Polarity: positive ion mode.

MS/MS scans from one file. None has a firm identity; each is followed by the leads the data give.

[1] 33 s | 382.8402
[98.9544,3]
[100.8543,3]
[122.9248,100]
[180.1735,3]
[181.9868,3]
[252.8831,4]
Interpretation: Reads as inorganic or metal-containing ion. (p = 0.65)

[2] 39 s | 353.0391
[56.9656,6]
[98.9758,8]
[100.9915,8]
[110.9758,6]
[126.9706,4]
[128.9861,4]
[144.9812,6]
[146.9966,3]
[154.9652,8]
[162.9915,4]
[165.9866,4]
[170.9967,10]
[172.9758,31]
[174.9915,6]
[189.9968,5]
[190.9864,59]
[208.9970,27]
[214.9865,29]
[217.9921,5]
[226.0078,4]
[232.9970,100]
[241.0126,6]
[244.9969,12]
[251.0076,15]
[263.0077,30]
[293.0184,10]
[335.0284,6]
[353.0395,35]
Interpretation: Reads as metal adduct ion. (p = 0.87)

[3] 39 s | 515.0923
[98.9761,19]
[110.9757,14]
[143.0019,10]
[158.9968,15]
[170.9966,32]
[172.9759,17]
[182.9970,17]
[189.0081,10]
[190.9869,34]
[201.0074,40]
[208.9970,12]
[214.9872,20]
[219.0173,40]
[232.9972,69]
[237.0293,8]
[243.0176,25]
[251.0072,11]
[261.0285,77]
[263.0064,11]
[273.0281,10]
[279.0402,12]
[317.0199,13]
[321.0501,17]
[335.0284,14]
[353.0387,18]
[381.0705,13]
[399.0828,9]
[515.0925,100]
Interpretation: Neutral losses: C12H20O10 to 190.9869.
